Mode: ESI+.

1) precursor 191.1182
{"mzs": [70.066,80.050,105.123,132.080,147.093,149.107,173.108,191.118], "intensities": [52,49,39,87,53,257,141,999], "assignment": ["C4H8N+","C5H6N+","","C9H10N+","","C9H13N2+","C11H13N2+","precursor"]}
Assignment: [M+H]+ of C11H14N2O; best candidate, uncertain: N-Acetylnornicotine, CC(=O)N1CCCC1c1cccnc1. Likely class: Pyridines and derivatives. Eluted at 74 s.
Ranked candidates for C11H14N2O [M+H]+: N-Acetylnornicotine, CC(=O)N1CCCC1c1cccnc1, p=0.66; other, p=0.34

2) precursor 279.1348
{"mzs": [70.065,116.071,136.076,149.023,279.132], "intensities": [79,157,180,999,52], "assignment": ["C4H8N+","C5H10NO2+","C8H10NO+","C8H5O3+","precursor"]}
Assignment: Likely formula C14H18N2O4 ([M+H]+, ion C14H19N2O4+). Eluted at 124 s.
Ranked candidates for C14H18N2O4 [M+H]+: tyrosyl-proline, NC(Cc1ccc(O)cc1)C(=O)N1CCCC1C(=O)O, p=0.26; other, p=0.74

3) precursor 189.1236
{"mzs": [86.096,132.102,143.118], "intensities": [999,376,264], "assignment": ["C5H12N+","C6H14NO2+","C7H15N2O+"]}
Assignment: Likely formula C8H16N2O3 ([M+H]+, ion C8H17N2O3+). Eluted at 135 s.
Ranked candidates for C8H16N2O3 [M+H]+: Gly-Ile, CCC(C)C(NC(=O)CN)C(=O)O, p=0.16; Gly-Leu, CC(C)CC(NC(=O)CN)C(=O)O, p=0.12; other, p=0.72

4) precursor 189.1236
{"mzs": [86.096,132.102,143.118], "intensities": [999,553,302], "assignment": ["C5H12N+","C6H14NO2+","C7H15N2O+"]}
Assignment: Likely formula C8H16N2O3 ([M+H]+, ion C8H17N2O3+). Eluted at 143 s.
Ranked candidates for C8H16N2O3 [M+H]+: Gly-Ile, CCC(C)C(NC(=O)CN)C(=O)O, p=0.16; Gly-Leu, CC(C)CC(NC(=O)CN)C(=O)O, p=0.12; other, p=0.72

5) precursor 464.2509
{"mzs": [70.065,84.081,98.060,116.070,126.055,127.087,129.102,155.082,195.113,213.123,252.133,310.176,349.186,464.250], "intensities": [999,88,86,62,86,630,41,475,77,261,202,492,75,151], "assignment": ["C4H8N+","C5H10N+","C5H8NO+","C5H10NO2+","C6H8NO2+","C6H11N2O+","C6H13N2O+","C7H11N2O2+","C10H15N2O2+","C10H17N2O3+","","C15H24N3O4+","C17H25N4O4+","precursor"]}
Assignment: [M+H]+ of C22H33N5O6; probably NCC(=O)N1CCCC1C(=O)N1CCCC1C(=O)N1CCCC1C(=O)N1CCCC1C(=O)O or a near isomer. Eluted at 180 s.
Ranked candidates for C22H33N5O6 [M+H]+: NCC(=O)N1CCCC1C(=O)N1CCCC1C(=O)N1CCCC1C(=O)N1CCCC1C(=O)O, p=0.75; other, p=0.25

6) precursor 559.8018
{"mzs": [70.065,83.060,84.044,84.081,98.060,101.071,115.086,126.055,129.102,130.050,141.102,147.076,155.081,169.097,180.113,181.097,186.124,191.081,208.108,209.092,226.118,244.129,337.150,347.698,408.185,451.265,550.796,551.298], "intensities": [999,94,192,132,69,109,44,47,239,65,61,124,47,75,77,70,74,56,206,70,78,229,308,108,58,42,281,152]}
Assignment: Low-mass fragments fit 169.097 C8H13N2O2+, 147.076 C5H11N2O3+, 141.102 C7H13N2O+, 130.050 C5H8NO3+, 129.102 C6H13N2O+, 101.071 C4H9N2O+, 98.060 C5H8NO+, 84.081 C5H10N+, 84.044 C4H6NO+, 83.060 C4H7N2+, 70.065 C4H8N+. No confident formula. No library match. Eluted at 182 s.

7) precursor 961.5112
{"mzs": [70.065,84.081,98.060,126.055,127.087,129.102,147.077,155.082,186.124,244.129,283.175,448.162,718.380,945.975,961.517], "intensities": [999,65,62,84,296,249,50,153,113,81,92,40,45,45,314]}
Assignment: Low-mass fragments fit 155.082 C7H11N2O2+, 147.077 C5H11N2O3+, 129.102 C6H13N2O+, 127.087 C6H11N2O+, 126.055 C6H8NO2+, 98.060 C5H8NO+, 84.081 C5H10N+, 70.065 C4H8N+. No confident formula. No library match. Eluted at 189 s.

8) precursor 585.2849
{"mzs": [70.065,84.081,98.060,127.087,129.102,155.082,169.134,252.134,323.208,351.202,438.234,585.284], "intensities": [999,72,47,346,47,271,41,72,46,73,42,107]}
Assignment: Low-mass fragments fit 155.082 C7H11N2O2+, 127.087 C6H11N2O+, 84.081 C5H10N+, 70.065 C4H8N+. Ranked ion formulas (unconfirmed): C20H41N8O12+ 0.19. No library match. Eluted at 190 s.

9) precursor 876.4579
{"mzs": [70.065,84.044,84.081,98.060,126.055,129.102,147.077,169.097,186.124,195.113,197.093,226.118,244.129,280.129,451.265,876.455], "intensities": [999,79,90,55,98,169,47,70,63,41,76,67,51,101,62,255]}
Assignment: Low-mass fragments fit 169.097 C8H13N2O2+, 129.102 C6H13N2O+, 126.055 C6H8NO2+, 98.060 C5H8NO+, 84.081 C5H10N+, 84.044 C4H6NO+, 70.065 C4H8N+. No confident formula. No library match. Eluted at 191 s.

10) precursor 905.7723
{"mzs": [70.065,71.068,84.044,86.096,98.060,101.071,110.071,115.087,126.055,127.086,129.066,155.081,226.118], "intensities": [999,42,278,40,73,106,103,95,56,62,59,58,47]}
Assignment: Low-mass fragments fit 155.081 C7H11N2O2+, 129.066 C5H9N2O2+, 127.086 C6H11N2O+, 126.055 C6H8NO2+, 115.087 C5H11N2O+, 110.071 C5H8N3+, 101.071 C4H9N2O+, 98.060 C5H8NO+, 84.044 C4H6NO+, 70.065 C4H8N+. No confident formula. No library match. Eluted at 197 s.

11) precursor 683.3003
{"mzs": [60.045,70.065,71.069,74.060,84.044,98.060,101.071,113.071,115.087,120.080,127.087,141.066,141.102,157.097,166.086,169.097,198.087,226.118,413.173,683.302], "intensities": [61,999,40,41,140,48,50,44,69,45,47,116,44,44,58,52,70,52,44,96], "assignment": ["C2H6NO+","C4H8N+","","C3H8NO+","C4H6NO+","C5H8NO+","C4H9N2O+","C5H9N2O+","C5H11N2O+","C8H10N+","C6H11N2O+","C6H9N2O2+","C7H13N2O+","C7H13N2O2+","C9H12NO2+","C8H13N2O2+","C8H12N3O3+","C10H16N3O3+","C11H25N8O9+","precursor"]}
Assignment: Ion formula probably C28H43N8O12+. Eluted at 203 s.

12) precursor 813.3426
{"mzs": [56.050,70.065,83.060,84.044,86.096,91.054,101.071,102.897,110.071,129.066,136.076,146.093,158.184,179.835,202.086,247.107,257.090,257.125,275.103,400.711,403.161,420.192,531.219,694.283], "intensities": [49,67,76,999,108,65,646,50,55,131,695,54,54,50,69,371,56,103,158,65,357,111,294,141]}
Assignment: Low-mass fragments fit 136.076 C8H10NO+, 129.066 C5H9N2O2+, 110.071 C5H8N3+, 101.071 C4H9N2O+, 91.054 C7H7+, 86.096 C5H12N+, 84.044 C4H6NO+, 83.060 C4H7N2+, 70.065 C4H8N+. No confident formula. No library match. Eluted at 220 s.

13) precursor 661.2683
{"mzs": [69.070,70.065,84.044,84.081,86.096,88.039,121.113,130.050,158.045,185.055,201.124,231.061,270.143,273.072,304.840,336.293,352.202,388.099,473.185,501.182,543.722], "intensities": [85,466,83,87,957,999,61,230,373,89,73,205,92,83,73,73,75,370,103,238,84], "assignment": ["C5H9+","C4H8N+","C4H6NO+","C5H10N+","C5H12N+","C3H6NO2+","","C5H8NO3+","C6H8NO4+","C7H9N2O4+","C9H17N2O3+","C8H11N2O6+","","C10H13N2O7+","","","C21H26N3O2+","C14H18N3O10+","","C20H29N4O11+",""]}
Assignment: Likely formula C26H40N6O14 ([M+H]+, ion C26H41N6O14+). Eluted at 221 s.
Ranked candidates for C26H40N6O14 [M+H]+: CCC(C)C(NC(=O)C(CC(=O)O)NC(=O)C(CC(=O)O)NC(=O)C(CC(=O)O)NC(C)=O)C(=O)NC(C)C(=O)NC(C)C(=O)O (in silico), p=0.20; other, p=0.80

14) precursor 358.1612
{"mzs": [68.056,84.044,86.096,88.039,130.106,132.102,181.060,247.130,294.144,317.824,320.297], "intensities": [51,266,999,96,56,559,78,62,68,62,66], "assignment": ["","C4H6NO+","C5H12N+","C3H6NO2+","","C6H14NO2+","C8H9N2O3+","C10H19N2O5+","C14H20N3O4+","",""]}
Assignment: Likely formula C15H23N3O7 ([M+H]+, ion C15H24N3O7+). Eluted at 225 s.
Ranked candidates for C15H23N3O7 [M+H]+: CCC(C)C(NC(=O)C(CC(=O)O)NC(=O)C1CCC(=O)N1)C(=O)O (in silico), p=0.14; other, p=0.86

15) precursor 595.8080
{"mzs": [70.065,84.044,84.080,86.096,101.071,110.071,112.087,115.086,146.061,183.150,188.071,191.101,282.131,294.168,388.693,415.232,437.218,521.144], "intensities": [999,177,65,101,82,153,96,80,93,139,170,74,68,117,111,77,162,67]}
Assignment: Low-mass fragments fit 112.087 C5H10N3+, 110.071 C5H8N3+, 101.071 C4H9N2O+, 86.096 C5H12N+, 84.080 C5H10N+, 84.044 C4H6NO+, 70.065 C4H8N+. No confident formula. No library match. Eluted at 228 s.

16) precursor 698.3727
{"mzs": [70.065,84.081,127.087,155.082,169.133,252.134,323.208,351.202,438.232,567.277,680.360,698.371], "intensities": [999,40,469,368,87,70,83,89,63,72,51,235], "assignment": ["C4H8N+","C5H10N+","C6H11N2O+","C7H11N2O2+","C9H17N2O+","C12H18N3O3+","C16H27N4O3+","","C15H32N7O8+","C25H39N6O9+","C31H50N7O10+","precursor"]}
Assignment: Likely formula C31H51N7O11 ([M+H]+, ion C31H52N7O11+). Likely class: Polypeptides. Eluted at 237 s.
Ranked candidates for C31H51N7O11 [M+H]+: CCC(C)C(NC(=O)C(CCC(=O)O)NC(=O)C(CO)NC(=O)C(NC(=O)C1CCCN1C(=O)C1CCCN1C(=O)CN)C(C)C)C(=O)O (in silico), p=0.07; CC(C)CC(NC(=O)C(CCC(=O)O)NC(=O)C(CO)NC(=O)C(NC(=O)C1CCCN1C(=O)C1CCCN1C(=O)CN)C(C)C)C(=O)O (in silico), p=0.06; other, p=0.87

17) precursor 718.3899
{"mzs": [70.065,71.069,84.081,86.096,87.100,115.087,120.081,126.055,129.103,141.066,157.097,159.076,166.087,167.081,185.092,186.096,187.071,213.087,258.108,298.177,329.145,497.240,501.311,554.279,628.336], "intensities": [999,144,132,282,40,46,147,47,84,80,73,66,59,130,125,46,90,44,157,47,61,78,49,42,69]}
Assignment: Likely formula C31H53N7O12 ([M+H]+, ion C31H54N7O12+). The selected precursor is its M+2 isotope peak. Eluted at 243 s.

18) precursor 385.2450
{"mzs": [69.049,70.065,84.044,86.096,116.071,180.205,197.128], "intensities": [53,225,62,134,999,55,93], "assignment": ["","C4H8N+","C4H6NO+","C5H12N+","C5H10NO2+","","C10H17N2O2+"]}
Assignment: Likely formula C18H32N4O5 ([M+H]+, ion C18H33N4O5+). Eluted at 250 s.

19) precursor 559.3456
{"mzs": [60.045,69.070,86.096,87.055,171.113,173.129,269.160,297.155,315.165,382.244,400.257,410.240,428.249,559.342], "intensities": [54,62,999,58,97,68,57,75,170,46,81,92,147,146], "assignment": ["C2H6NO+","C5H9+","C5H12N+","C3H7N2O+","C8H15N2O2+","C8H17N2O2+","","","","","","C19H32N5O5+","C19H34N5O6+","precursor"]}
Assignment: Likely formula C25H46N6O8 ([M+H]+, ion C25H47N6O8+). Eluted at 256 s.

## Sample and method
Species: Homo sapiens
Mass spectrometer: Q Exactive
Sample: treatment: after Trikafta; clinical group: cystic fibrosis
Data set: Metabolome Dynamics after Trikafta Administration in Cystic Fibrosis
Tags: Cystic fibrosis, TRIKAFTA
Repository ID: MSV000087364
